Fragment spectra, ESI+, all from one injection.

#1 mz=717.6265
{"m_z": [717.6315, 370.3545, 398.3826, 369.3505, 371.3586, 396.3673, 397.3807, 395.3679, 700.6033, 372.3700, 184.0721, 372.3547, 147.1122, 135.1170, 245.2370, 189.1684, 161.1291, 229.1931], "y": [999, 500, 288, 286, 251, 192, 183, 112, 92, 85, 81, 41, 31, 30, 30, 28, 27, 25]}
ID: Losses from the precursor: NH3 to 700.6033. By mass alone: 147.1122 C6H15N2O2+, 135.1170 C10H15+. No formula scored well. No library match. Eluted at 10.5 min.

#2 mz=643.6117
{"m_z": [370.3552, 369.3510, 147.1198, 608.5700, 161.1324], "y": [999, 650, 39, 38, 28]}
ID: Tentative formulas, best first: C42H79N2O2+ 0.26. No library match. Eluted at 11.0 min.

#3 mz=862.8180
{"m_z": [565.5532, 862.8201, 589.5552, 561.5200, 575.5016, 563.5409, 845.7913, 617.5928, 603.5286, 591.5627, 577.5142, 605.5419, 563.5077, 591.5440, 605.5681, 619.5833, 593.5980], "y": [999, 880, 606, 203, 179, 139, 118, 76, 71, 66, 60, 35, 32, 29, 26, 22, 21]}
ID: Losses from the precursor: NH3 to 845.7913. No formula scored well. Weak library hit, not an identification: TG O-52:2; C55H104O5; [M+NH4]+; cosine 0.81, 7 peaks. Eluted at 11.0 min.

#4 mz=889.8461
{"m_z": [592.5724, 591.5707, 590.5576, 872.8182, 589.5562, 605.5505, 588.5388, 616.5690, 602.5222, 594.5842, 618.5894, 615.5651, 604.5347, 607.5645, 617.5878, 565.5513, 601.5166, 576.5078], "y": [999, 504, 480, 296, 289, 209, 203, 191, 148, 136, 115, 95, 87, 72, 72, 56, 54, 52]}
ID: Best ion formula, uncertain: C57H110NO5+. The selected precursor is its M+1 isotope peak. Estimated probability 0.81. Eluted at 11.0 min.

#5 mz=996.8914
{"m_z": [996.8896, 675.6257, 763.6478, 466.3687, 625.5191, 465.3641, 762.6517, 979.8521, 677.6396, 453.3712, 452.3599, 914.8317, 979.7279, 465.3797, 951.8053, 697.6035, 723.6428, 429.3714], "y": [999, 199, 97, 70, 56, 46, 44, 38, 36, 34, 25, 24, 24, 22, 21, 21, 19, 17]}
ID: Best ion formula, uncertain: C64H118NO6+. Likely class: Glycerolipids. Estimated probability 0.76. Eluted at 11.2 min.
Annotated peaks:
- 996.8896: precursor
- 914.8317: C62H108NO3+ (loss of C2H10O3)
- 697.6035: C45H79NO4+•
- 675.6257: C44H83O4+
- 625.5191: C41H69O4+
- 466.3687: C31H48NO2+
- 465.3797: C28H51NO4+•
- 453.3712: C31H49O2+
- 429.3714: C29H49O2+

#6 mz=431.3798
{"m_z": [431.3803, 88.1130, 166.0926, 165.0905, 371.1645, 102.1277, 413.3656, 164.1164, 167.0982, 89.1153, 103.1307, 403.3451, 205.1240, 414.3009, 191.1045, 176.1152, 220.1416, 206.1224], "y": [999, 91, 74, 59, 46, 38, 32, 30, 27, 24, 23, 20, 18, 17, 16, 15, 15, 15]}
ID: By mass alone: 102.1277 C6H16N+, 88.1130 C5H14N+. No formula scored well. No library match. Eluted at 11.9 min.

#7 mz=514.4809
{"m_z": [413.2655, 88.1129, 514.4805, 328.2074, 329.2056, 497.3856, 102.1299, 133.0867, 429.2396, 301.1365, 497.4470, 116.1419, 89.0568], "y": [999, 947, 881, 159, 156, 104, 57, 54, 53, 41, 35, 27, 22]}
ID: By mass alone: 133.0867 C6H13O3+, 88.1129 C5H14N+. No formula scored well. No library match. Eluted at 12.8 min.

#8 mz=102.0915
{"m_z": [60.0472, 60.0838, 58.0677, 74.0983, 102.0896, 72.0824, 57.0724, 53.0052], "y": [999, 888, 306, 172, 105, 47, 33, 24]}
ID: Best ion formula, uncertain: C5H12NO+. Some main peaks are unassigned, so the spectrum may be mixed. Eluted at 13.6 min.

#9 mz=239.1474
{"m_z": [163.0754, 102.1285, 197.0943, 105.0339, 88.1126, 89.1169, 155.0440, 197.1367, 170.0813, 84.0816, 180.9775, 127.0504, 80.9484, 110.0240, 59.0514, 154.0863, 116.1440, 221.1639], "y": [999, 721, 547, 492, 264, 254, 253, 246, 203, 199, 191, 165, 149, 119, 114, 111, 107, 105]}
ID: Losses from the precursor: C2H2O to 197.1367. By mass alone: 116.1440 C7H18N+, 102.1285 C6H16N+, 88.1126 C5H14N+, 84.0816 C5H10N+. Commonly read as 84.0816 (lysine or pipecolate immonium), though other structures fit. No formula scored well. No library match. Eluted at 14.0 min.

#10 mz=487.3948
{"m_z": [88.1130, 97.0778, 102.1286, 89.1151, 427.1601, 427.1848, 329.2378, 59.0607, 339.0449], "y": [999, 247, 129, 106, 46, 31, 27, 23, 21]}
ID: By mass alone: 102.1286 C6H16N+, 88.1130 C5H14N+. No formula scored well. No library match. Eluted at 14.9 min.

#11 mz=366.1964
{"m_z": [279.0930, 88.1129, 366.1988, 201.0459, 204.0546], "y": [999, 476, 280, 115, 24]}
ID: Tentative formulas, best first: C25H24N3+ 0.69. Assuming C25H24N3+: fragments: 279.0930 C20H11N2+, 88.1129 C5H14N+. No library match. Eluted at 15.0 min.

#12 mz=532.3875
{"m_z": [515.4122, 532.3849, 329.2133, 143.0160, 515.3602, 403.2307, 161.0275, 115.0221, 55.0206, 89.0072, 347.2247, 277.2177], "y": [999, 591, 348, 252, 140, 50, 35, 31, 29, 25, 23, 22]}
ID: Best ion formula, uncertain: C28H54NO8+. Some main peaks are unassigned, so the spectrum may be mixed. Eluted at 15.9 min.

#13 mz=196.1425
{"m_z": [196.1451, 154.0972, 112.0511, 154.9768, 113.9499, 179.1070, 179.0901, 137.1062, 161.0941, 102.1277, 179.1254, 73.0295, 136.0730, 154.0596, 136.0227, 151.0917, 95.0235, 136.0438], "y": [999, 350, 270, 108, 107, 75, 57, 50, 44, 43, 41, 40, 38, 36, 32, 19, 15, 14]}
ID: By mass alone: 154.0972 C7H12N3O+, 102.1277 C6H16N+. No formula scored well. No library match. Eluted at 16.3 min.

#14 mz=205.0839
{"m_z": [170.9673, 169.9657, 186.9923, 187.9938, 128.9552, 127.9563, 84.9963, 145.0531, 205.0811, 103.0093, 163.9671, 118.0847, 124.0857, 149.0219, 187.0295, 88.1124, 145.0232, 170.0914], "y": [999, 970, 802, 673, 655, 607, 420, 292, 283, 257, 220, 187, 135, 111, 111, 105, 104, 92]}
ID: Losses from the precursor: C4H8 to 149.0219. By mass alone: 88.1124 C5H14N+. No formula scored well. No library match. Eluted at 16.6 min.

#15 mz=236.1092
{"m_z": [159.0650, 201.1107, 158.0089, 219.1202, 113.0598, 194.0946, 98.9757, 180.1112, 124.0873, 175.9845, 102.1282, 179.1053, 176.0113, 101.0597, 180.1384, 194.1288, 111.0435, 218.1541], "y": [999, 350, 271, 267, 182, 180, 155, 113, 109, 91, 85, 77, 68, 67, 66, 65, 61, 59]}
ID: No formula scored well. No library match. Eluted at 16.6 min.

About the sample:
Organism: Rattus norvegicus
This injection: method: RP LC-QTOF; material: plasma
Project: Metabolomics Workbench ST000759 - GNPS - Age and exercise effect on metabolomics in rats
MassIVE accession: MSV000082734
